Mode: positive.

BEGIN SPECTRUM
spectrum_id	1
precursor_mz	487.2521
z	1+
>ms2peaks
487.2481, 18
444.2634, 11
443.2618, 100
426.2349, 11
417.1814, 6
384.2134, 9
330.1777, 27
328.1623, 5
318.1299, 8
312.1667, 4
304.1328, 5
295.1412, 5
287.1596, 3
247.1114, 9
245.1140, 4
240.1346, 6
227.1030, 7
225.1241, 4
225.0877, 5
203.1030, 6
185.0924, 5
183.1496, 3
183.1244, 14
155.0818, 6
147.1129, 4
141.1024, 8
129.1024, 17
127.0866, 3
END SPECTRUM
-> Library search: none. Formula: undetermined. Losses from the precursor: CO2 to 443.2618. Fragments with one fitting formula: 155.0818 C7H11N2O2+, 141.1024 C7H13N2O+. Eluted at 58 s.

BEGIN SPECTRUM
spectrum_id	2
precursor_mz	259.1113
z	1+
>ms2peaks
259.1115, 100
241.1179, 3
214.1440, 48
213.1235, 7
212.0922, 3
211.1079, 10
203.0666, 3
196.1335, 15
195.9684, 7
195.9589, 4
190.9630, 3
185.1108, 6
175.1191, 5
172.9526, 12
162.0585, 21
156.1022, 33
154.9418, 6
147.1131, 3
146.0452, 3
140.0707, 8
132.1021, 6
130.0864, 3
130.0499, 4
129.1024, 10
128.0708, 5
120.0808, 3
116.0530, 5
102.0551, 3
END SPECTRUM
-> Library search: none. Formula: undetermined. Losses from the precursor: CH4S to 211.1079, C2H2O3 to 185.1108. Fragments with one fitting formula: 156.1022 C8H14NO2+, 147.1131 C6H15N2O2+, 140.0707 C7H10NO2+, 132.1021 C6H14NO2+, 130.0864 C6H12NO2+, 130.0499 C5H8NO3+, 128.0708 C6H10NO2+, 120.0808 C8H10N+, 102.0551 C4H8NO2+. Eluted at 44 s.

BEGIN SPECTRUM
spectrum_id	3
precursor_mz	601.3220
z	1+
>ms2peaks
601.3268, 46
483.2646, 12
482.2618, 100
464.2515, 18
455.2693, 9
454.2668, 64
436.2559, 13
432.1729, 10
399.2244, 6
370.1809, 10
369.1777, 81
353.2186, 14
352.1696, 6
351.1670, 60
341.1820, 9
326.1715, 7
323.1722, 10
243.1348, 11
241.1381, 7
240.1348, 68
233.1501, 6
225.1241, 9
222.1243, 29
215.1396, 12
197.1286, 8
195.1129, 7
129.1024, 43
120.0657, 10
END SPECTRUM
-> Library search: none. Formula: undetermined. Fragments with one fitting formula: 120.0657 C4H10NO3+. Eluted at 66 s.

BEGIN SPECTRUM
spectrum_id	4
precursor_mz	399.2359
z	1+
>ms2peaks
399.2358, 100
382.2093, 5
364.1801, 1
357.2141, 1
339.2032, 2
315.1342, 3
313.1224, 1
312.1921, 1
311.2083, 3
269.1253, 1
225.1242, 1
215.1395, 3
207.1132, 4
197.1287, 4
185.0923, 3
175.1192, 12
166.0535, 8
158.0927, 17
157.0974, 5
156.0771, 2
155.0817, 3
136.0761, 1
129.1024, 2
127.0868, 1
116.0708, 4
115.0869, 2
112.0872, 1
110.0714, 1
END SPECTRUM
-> Likely formula C17H30N6O5 ([M+H]+, ion C17H31N6O5+). This scan alone may not settle the call. Eluted at 50 s.
Peak formulas, by exact mass: 399.2358 = precursor; 382.2093 = C17H28N5O5+ (NH3 lost); 357.2141 = C16H29N4O5+ (CH2N2 lost); 339.2032 = C16H27N4O4+ (CH4N2O lost); 312.1921 = C15H26N3O4+ (C2H5N3O lost); 311.2083 = C15H27N4O3+ (C2H4N2O2 lost); 269.1253 = C11H17N4O4+ (C6H14N2O lost); 225.1242 = C11H17N2O3+ (C6H14N4O2 lost); 215.1395 = C10H19N2O3+ (C7H12N4O2 lost); 207.1132 = C11H15N2O2+ (C6H16N4O3 lost); 197.1287 = C10H17N2O2+; 185.0923 = C8H13N2O3+; 175.1192 = C6H15N4O2+; 166.0535 = C11H6N2+•; 158.0927 = C6H12N3O2+; 157.0974 = C7H13N2O2+; 156.0771 = C6H10N3O2+; 155.0817 = C7H11N2O2+; 136.0761 = C8H10NO+; 127.0868 = C6H11N2O+; 116.0708 = C5H10NO2+; 115.0869 = C5H11N2O+; 112.0872 = C5H10N3+; 110.0714 = C5H8N3+

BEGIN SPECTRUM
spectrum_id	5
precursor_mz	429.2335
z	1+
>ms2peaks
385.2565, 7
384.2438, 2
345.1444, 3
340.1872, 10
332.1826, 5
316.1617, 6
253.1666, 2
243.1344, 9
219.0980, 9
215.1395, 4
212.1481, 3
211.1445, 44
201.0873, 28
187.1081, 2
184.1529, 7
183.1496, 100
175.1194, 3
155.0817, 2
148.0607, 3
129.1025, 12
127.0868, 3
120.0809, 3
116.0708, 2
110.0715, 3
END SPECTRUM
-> Likely formula C19H32N4O7 ([M+H]+, ion C19H33N4O7+). Eluted at 71 s.
Peak formulas, by exact mass: 340.1872 = C16H26N3O5+ (C3H7NO2 lost); 332.1826 = C14H26N3O6+ (C5H7NO lost); 243.1344 = C11H19N2O4+ (C8H14N2O3 lost); 219.0980 = C8H15N2O5+; 215.1395 = C10H19N2O3+; 211.1445 = C11H19N2O2+; 201.0873 = C8H13N2O4+; 183.1496 = C10H19N2O+

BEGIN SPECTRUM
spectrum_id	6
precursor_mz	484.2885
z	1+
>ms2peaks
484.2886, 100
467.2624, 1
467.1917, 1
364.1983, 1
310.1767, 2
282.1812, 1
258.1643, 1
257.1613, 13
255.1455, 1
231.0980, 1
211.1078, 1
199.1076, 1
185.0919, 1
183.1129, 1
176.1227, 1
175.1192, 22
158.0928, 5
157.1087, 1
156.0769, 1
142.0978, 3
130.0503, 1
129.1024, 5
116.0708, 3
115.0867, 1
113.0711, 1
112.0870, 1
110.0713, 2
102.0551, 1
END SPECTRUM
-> Likely formula C21H37N7O6 ([M+H]+, ion C21H38N7O6+). Eluted at 78 s.
Peak formulas, by exact mass: 484.2886 = precursor; 467.2624 = C21H35N6O6+ (NH3 lost); 364.1983 = C17H26N5O4+ (C4H12N2O2 lost); 310.1767 = C15H24N3O4+ (C6H14N4O2 lost); 282.1812 = C14H24N3O3+; 257.1613 = C11H21N4O3+; 211.1078 = C10H15N2O3+; 185.0919 = C8H13N2O3+; 175.1192 = C6H15N4O2+; 158.0928 = C6H12N3O2+; 156.0769 = C6H10N3O2+; 142.0978 = C6H12N3O+; 130.0503 = C5H8NO3+; 116.0708 = C5H10NO2+; 115.0867 = C5H11N2O+; 112.0870 = C5H10N3+; 110.0713 = C5H8N3+; 102.0551 = C4H8NO2+

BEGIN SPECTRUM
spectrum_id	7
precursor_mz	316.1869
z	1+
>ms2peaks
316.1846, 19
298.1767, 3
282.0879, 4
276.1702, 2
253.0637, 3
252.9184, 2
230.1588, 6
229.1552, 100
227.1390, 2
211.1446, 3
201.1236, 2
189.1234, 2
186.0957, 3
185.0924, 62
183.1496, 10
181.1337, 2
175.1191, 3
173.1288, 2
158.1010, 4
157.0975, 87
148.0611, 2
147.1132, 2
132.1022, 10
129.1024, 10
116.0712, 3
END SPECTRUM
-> Likely formula C14H25N3O5 ([M+H]+, ion C14H26N3O5+). Eluted at 63 s.
Peak formulas, by exact mass: 316.1846 = precursor; 229.1552 = C11H21N2O3+ (C3H5NO2 lost); 185.0924 = C8H13N2O3+ (C6H13NO2 lost); 183.1496 = C10H19N2O+ (C4H7NO4 lost); 157.0975 = C7H13N2O2+ (C7H13NO3 lost); 132.1022 = C6H14NO2+ (C8H12N2O3 lost)
Chance of each structure for C14H25N3O5 [M+H]+: Ser-Pro-Ile, CCC(C)C(NC(=O)C1CCCN1C(=O)C(N)CO)C(=O)O 0.30; Ser-Pro-Leu, CC(C)CC(NC(=O)C1CCCN1C(=O)C(N)CO)C(=O)O 0.21; something else 0.49

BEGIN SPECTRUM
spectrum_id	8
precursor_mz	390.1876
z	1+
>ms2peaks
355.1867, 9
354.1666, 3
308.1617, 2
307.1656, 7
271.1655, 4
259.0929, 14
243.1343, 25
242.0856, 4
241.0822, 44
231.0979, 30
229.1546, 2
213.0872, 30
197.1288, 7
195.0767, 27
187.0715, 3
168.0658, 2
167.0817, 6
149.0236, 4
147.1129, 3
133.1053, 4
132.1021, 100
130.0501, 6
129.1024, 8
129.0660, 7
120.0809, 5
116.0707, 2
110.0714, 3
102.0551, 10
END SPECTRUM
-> [M+H]+ of C16H27N3O8; a weak lead is Glu-Ile-Glu, CCC(C)C(NC(=O)C(N)CCC(=O)O)C(=O)NC(CCC(=O)O)C(=O)O or something close to it. Eluted at 79 s.
Peak formulas, by exact mass: 259.0929 = C10H15N2O6+ (C6H13NO2 lost); 243.1343 = C11H19N2O4+ (C5H9NO4 lost); 241.0822 = C10H13N2O5+ (C6H15NO3 lost); 231.0979 = C9H15N2O5+ (C7H13NO3 lost); 213.0872 = C9H13N2O4+ (C7H15NO4 lost); 197.1288 = C10H17N2O2+ (C6H11NO6 lost); 195.0767 = C9H11N2O3+ (C7H17NO5 lost); 167.0817 = C8H11N2O2+; 132.1021 = C6H14NO2+; 130.0501 = C5H8NO3+; 129.0660 = C5H9N2O2+; 120.0809 = C8H10N+; 102.0551 = C4H8NO2+

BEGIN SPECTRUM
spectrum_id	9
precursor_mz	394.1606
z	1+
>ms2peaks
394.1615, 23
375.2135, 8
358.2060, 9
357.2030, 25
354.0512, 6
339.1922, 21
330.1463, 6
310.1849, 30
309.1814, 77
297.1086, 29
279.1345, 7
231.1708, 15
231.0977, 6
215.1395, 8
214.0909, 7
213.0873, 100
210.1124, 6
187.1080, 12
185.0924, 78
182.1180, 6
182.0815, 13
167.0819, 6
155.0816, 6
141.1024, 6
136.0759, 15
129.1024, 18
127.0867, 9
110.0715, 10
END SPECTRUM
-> [M+H]+ of C18H23N3O7; a weak lead is Pro-Asp-Tyr, O=C(O)CC(NC(=O)C1CCCN1)C(=O)NC(Cc1ccc(O)cc1)C(=O)O or something close to it. Eluted at 50 s.
Peak formulas, by exact mass: 394.1615 = precursor; 330.1463 = C17H20N3O4+ (CH2O2 + H2O lost); 297.1086 = C13H17N2O6+ (C5H7NO lost); 279.1345 = C14H19N2O4+ (C4H5NO3 lost); 231.0977 = C9H15N2O5+ (C9H9NO2 lost); 215.1395 = C10H19N2O3+ (C8H5NO4 lost); 213.0873 = C9H13N2O4+ (C9H11NO3 lost); 210.1124 = C11H16NO3+ (C7H8N2O4 lost); 187.1080 = C8H15N2O3+; 185.0924 = C8H13N2O3+; 182.1180 = C10H16NO2+; 182.0815 = C9H12NO3+; 167.0819 = C8H11N2O2+; 155.0816 = C7H11N2O2+; 141.1024 = C7H13N2O+; 136.0759 = C8H10NO+; 127.0867 = C6H11N2O+; 110.0715 = C5H8N3+
Chance of each structure for C18H23N3O7 [M+H]+: Pro-Asp-Tyr, O=C(O)CC(NC(=O)C1CCCN1)C(=O)NC(Cc1ccc(O)cc1)C(=O)O 0.17; something else 0.83

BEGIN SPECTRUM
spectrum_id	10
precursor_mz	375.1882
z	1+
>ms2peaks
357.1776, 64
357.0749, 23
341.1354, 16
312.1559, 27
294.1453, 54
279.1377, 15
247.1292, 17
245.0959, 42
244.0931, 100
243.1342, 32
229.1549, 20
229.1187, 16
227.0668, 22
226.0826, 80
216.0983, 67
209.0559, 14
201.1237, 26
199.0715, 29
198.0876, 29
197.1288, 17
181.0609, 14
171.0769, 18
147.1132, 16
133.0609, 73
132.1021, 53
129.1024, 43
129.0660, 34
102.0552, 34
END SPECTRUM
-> [M+H]+ of C15H26N4O7; a weak lead is Glu-Asn-Ile, CCC(C)C(NC(=O)C(CC(N)=O)NC(=O)C(N)CCC(=O)O)C(=O)O or something close to it. Eluted at 53 s.
Peak formulas, by exact mass: 357.1776 = C15H25N4O6+ (H2O lost); 312.1559 = C14H22N3O5+ (CH5NO2 lost); 294.1453 = C14H20N3O4+ (CH7NO3 lost); 247.1292 = C10H19N2O5+ (C5H8N2O2 lost); 244.0931 = C9H14N3O5+ (C6H13NO2 lost); 243.1342 = C11H19N2O4+ (C4H8N2O3 lost); 229.1549 = C11H21N2O3+ (C4H6N2O4 lost); 229.1187 = C10H17N2O4+ (C5H10N2O3 lost); 227.0668 = C9H11N2O5+ (C6H16N2O2 lost); 226.0826 = C9H12N3O4+ (C6H15NO3 lost); 216.0983 = C8H14N3O4+ (C7H13NO3 lost); 201.1237 = C9H17N2O3+ (C6H10N2O4 lost); 199.0715 = C8H11N2O4+ (C7H16N2O3 lost); 198.0876 = C8H12N3O3+ (C7H15NO4 lost); 197.1288 = C10H17N2O2+ (C5H10N2O5 lost); 181.0609 = C8H9N2O3+ (C7H18N2O4 lost); 171.0769 = C7H11N2O3+; 147.1132 = C6H15N2O2+; 133.0609 = C4H9N2O3+; 132.1021 = C6H14NO2+; 129.0660 = C5H9N2O2+; 102.0552 = C4H8NO2+

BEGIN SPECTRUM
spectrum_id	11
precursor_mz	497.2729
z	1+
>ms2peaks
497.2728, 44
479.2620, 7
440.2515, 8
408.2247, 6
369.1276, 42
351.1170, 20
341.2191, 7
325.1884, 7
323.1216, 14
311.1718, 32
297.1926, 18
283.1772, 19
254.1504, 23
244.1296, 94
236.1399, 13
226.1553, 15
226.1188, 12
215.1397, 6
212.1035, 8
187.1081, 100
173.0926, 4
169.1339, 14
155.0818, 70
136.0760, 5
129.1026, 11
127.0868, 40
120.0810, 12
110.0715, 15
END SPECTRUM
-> Likely CC(NC(=O)C1CCCN1C(=O)CNC(=O)C(NC(=O)C1CCCN1C(=O)CN)C(C)C)C(=O)O or a close isomer (C22H36N6O7, [M+H]+). Eluted at 78 s.
Peak formulas, by exact mass: 497.2728 = precursor; 479.2620 = C22H35N6O6+ (H2O lost); 440.2515 = C20H34N5O6+ (C2H3NO lost); 408.2247 = C19H30N5O5+ (C3H7NO2 lost); 369.1276 = C14H19N5O7+•; 351.1170 = C14H17N5O6+•; 341.2191 = C16H29N4O4+ (C6H8N2O3 lost); 323.1216 = C13H17N5O5+•; 311.1718 = C14H23N4O4+ (C8H14N2O3 lost); 297.1926 = C14H25N4O3+; 283.1772 = C13H23N4O3+; 254.1504 = C12H20N3O3+; 244.1296 = C10H18N3O4+; 236.1399 = C12H18N3O2+; 226.1553 = C11H20N3O2+; 226.1188 = C10H16N3O3+; 215.1397 = C10H19N2O3+; 212.1035 = C9H14N3O3+; 187.1081 = C8H15N2O3+; 173.0926 = C7H13N2O3+; 169.1339 = C9H17N2O+; 155.0818 = C7H11N2O2+; 136.0760 = C8H10NO+; 127.0868 = C6H11N2O+; 120.0810 = C8H10N+; 110.0715 = C5H8N3+
Chance of each structure for C22H36N6O7 [M+H]+: CC(NC(=O)C1CCCN1C(=O)CNC(=O)C(NC(=O)C1CCCN1C(=O)CN)C(C)C)C(=O)O 0.72; something else 0.28

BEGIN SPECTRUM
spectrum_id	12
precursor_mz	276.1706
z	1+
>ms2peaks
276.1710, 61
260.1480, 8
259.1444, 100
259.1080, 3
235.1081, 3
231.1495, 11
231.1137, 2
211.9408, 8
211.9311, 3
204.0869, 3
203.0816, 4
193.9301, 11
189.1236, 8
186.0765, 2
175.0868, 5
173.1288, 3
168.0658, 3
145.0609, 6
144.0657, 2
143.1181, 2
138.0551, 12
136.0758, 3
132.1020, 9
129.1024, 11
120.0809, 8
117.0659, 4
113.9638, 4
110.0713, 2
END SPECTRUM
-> Best ion formula, uncertain: C15H22N3O2+. Eluted at 43 s.
Peak formulas, by exact mass: 276.1710 = precursor; 259.1444 = C15H19N2O2+ (NH3 lost); 231.1495 = C14H19N2O+ (CH3NO lost); 203.0816 = C11H11N2O2+ (C4H11N lost); 175.0868 = C10H11N2O+ (C5H11NO lost); 138.0551 = C7H8NO2+ (C8H14N2 lost); 132.1020 = C6H14NO2+ (C9H8N2 lost); 120.0809 = C8H10N+ (C7H12N2O2 lost)
Chance of each structure for C15H21N3O2 [M+H]+: 3-(4-aminobutyl)-6-benzylpiperazine-2,5-dione, NCCCCC1NC(=O)C(Cc2ccccc2)NC1=O 0.28; something else 0.72

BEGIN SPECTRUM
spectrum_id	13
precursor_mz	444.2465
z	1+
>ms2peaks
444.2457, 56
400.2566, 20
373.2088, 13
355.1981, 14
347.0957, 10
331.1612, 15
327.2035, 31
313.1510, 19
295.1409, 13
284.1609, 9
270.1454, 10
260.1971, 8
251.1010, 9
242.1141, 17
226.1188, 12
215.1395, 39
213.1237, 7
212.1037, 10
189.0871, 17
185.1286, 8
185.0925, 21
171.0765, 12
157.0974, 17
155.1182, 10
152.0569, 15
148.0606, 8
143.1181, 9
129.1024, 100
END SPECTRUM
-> Best ion formula, uncertain: C19H34N5O7+. Eluted at 51 s.
Peak formulas, by exact mass: 444.2457 = precursor; 400.2566 = C18H34N5O5+ (CO2 lost); 373.2088 = C16H29N4O6+ (C3H5NO lost); 355.1981 = C16H27N4O5+ (C3H7NO2 lost); 331.1612 = C13H23N4O6+ (C6H11NO lost); 327.2035 = C15H27N4O4+ (C4H7NO3 lost); 313.1510 = C13H21N4O5+ (C6H13NO2 lost); 295.1409 = C13H19N4O4+ (C6H15NO3 lost); 284.1609 = C13H22N3O4+ (C6H12N2O3 lost); 270.1454 = C12H20N3O4+ (C7H14N2O3 lost); 260.1971 = C12H26N3O3+ (C7H8N2O4 lost); 242.1141 = C10H16N3O4+; 226.1188 = C10H16N3O3+; 215.1395 = C10H19N2O3+; 213.1237 = C10H17N2O3+; 212.1037 = C9H14N3O3+; 189.0871 = C7H13N2O4+; 185.1286 = C9H17N2O2+; 185.0925 = C8H13N2O3+; 171.0765 = C7H11N2O3+; 157.0974 = C7H13N2O2+; 155.1182 = C8H15N2O+; 152.0569 = C5H6N5O+; 148.0606 = C5H10NO4+; 143.1181 = C7H15N2O+

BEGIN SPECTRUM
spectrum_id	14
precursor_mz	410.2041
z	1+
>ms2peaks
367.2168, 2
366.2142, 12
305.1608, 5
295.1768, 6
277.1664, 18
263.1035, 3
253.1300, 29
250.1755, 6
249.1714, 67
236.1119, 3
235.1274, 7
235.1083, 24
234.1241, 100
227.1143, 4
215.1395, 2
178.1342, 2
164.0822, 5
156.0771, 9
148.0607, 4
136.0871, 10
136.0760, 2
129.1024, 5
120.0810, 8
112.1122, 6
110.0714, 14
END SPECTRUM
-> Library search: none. Tentative formulas, best first: C18H28N5O6+ (score 0.12, explains 100%). Losses from the precursor: CO2 to 366.2142. Fragments with one fitting formula: 156.0771 C6H10N3O2+, 136.0871 C7H10N3+, 120.0810 C8H10N+, 112.1122 C7H14N+, 110.0714 C5H8N3+. Eluted at 76 s.

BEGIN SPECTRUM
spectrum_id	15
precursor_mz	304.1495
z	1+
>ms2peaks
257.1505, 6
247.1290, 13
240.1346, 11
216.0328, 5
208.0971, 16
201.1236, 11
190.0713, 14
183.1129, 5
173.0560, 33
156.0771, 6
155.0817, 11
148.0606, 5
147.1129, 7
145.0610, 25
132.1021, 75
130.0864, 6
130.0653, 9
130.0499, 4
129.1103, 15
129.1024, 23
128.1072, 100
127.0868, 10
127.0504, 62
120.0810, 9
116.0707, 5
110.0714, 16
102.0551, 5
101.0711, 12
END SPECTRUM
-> Likely formula C12H21N3O6 ([M+H]+, ion C12H22N3O6+). Eluted at 43 s.
Peak formulas, by exact mass: 247.1290 = C10H19N2O5+ (C2H3NO lost); 240.1346 = C11H18N3O3+ (CH2O2 + H2O lost); 208.0971 = C11H14NO3+ (CH8N2O3 lost); 201.1236 = C9H17N2O3+ (C3H5NO3 lost); 190.0713 = C7H12NO5+ (C5H10N2O lost); 183.1129 = C9H15N2O2+ (C3H7NO4 lost); 173.0560 = C6H9N2O4+ (C6H13NO2 lost); 156.0771 = C6H10N3O2+ (C6H12O4 lost); 155.0817 = C7H11N2O2+ (C5H11NO4 lost); 148.0606 = C5H10NO4+ (C7H12N2O2 lost); 147.1129 = C6H15N2O2+ (C6H7NO4 lost); 145.0610 = C5H9N2O3+ (C7H13NO3 lost); 132.1021 = C6H14NO2+ (C6H8N2O4 lost); 130.0864 = C6H12NO2+ (C6H10N2O4 lost); 130.0653 = C9H8N+ (C3H14N2O6 lost); 130.0499 = C5H8NO3+ (C7H14N2O3 lost); 128.1072 = C7H14NO+ (C5H8N2O5 lost); 127.0868 = C6H11N2O+ (C6H11NO5 lost); 127.0504 = C5H7N2O2+ (C7H15NO4 lost); 120.0810 = C8H10N+ (C4H12N2O6 lost); 116.0707 = C5H10NO2+ (C7H12N2O4 lost); 110.0714 = C5H8N3+ (C7H14O6 lost); 102.0551 = C4H8NO2+; 101.0711 = C4H9N2O+

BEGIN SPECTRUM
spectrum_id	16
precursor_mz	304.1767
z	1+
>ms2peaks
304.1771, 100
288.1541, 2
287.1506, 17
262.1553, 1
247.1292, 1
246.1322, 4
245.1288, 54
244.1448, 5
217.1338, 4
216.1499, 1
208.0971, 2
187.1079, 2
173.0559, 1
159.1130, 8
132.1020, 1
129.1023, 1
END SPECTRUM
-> [M+H]+ of C15H21N5O2; a weak lead is N=C(N)NCCCC1NC(=O)C(Cc2ccccc2)NC1=O or something close to it. Eluted at 49 s.
Peak formulas, by exact mass: 304.1771 = precursor; 287.1506 = C15H19N4O2+ (NH3 lost); 245.1288 = C14H17N2O2+ (CH5N3 lost); 244.1448 = C14H18N3O+ (CH4N2O lost); 217.1338 = C13H17N2O+ (C2H5N3O lost); 159.1130 = C7H15N2O2+ (C8H7N3 lost)
Chance of each structure for C15H21N5O2 [M+H]+: N=C(N)NCCCC1NC(=O)C(Cc2ccccc2)NC1=O 0.64; something else 0.36

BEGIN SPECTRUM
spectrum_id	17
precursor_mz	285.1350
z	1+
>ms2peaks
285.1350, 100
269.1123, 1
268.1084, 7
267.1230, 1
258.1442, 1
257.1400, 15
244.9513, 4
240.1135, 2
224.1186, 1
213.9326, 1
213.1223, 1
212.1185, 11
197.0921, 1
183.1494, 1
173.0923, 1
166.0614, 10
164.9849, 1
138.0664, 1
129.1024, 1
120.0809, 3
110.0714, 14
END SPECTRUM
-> [M+H]+ of C15H16N4O2; a weak lead is CYCLO(-HIS-PHE), O=C1NC(Cc2cnc[nH]2)C(=O)NC1Cc1ccccc1 or something close to it. Eluted at 50 s.
Peak formulas, by exact mass: 285.1350 = precursor; 268.1084 = C15H14N3O2+ (NH3 lost); 257.1400 = C14H17N4O+ (CO lost); 240.1135 = C14H14N3O+ (CH3NO lost); 224.1186 = C14H14N3+ (CH3NO2 lost); 212.1185 = C13H14N3+ (C2H3NO2 lost); 166.0614 = C7H8N3O2+ (C8H9N lost); 138.0664 = C6H8N3O+ (C9H9NO lost); 120.0809 = C8H10N+ (C7H7N3O2 lost); 110.0714 = C5H8N3+ (C10H9NO2 lost)
Chance of each structure: CYCLO(-HIS-PHE), O=C1NC(Cc2cnc[nH]2)C(=O)NC1Cc1ccccc1 as [M+H]+ 0.65; Phe-his, NC(Cc1ccccc1)C(=O)NC(Cc1cnc[nH]1)C(=O)O as [M+H-H2O]+ 0.07; something else 0.28

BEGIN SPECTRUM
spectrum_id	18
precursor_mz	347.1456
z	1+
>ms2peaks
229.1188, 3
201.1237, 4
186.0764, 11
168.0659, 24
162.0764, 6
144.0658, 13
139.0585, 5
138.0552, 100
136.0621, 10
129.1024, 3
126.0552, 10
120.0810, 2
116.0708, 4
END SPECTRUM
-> [M+H-H2O]+ of C14H24N2O9; best candidate, uncertain: (NAM)-A, CC(=O)NC1C(O)OC(CO)C(O)C1OC(C)C(=O)NC(C)C(=O)O. Eluted at 72 s.
Peak formulas, by exact mass: 186.0764 = C8H12NO4+ (C6H11NO4 lost); 168.0659 = C8H10NO3+ (C6H13NO5 lost); 162.0764 = C6H12NO4+ (C8H11NO4 lost); 144.0658 = C6H10NO3+; 138.0552 = C7H8NO2+; 126.0552 = C6H8NO2+
Chance of each structure for C14H24N2O9 [M+H-H2O]+: (NAM)-A, CC(=O)NC1C(O)OC(CO)C(O)C1OC(C)C(=O)NC(C)C(=O)O 0.50; something else 0.50

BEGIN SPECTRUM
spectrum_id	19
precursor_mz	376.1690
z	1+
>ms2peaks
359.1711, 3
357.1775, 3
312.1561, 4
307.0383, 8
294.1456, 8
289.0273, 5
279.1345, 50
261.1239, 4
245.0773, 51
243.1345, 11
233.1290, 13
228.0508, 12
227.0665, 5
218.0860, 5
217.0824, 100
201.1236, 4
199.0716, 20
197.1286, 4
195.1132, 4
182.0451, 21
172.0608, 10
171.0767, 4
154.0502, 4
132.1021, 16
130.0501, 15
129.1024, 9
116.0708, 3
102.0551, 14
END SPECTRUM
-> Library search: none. Formula: undetermined. Fragments with one fitting formula: 172.0608 C7H10NO4+, 132.1021 C6H14NO2+, 130.0501 C5H8NO3+, 102.0551 C4H8NO2+. Eluted at 74 s.

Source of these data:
Organism or sample type: Paraburkholderia sp. GV073
Mass spectrometer: Q Exactive
Preparation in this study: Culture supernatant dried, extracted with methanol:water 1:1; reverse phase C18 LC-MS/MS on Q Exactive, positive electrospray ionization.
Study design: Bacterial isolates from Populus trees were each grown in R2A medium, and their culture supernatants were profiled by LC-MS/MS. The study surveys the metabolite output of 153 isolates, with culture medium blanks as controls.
Run details: method: C18 reverse phase, positive mode, Q Exactive; material: culture supernatant; strain: Paraburkholderia sp. GV073; extract: methanol-water (1:1); medium: R2A
Title: Populus trees 153 microbial isolates
MassIVE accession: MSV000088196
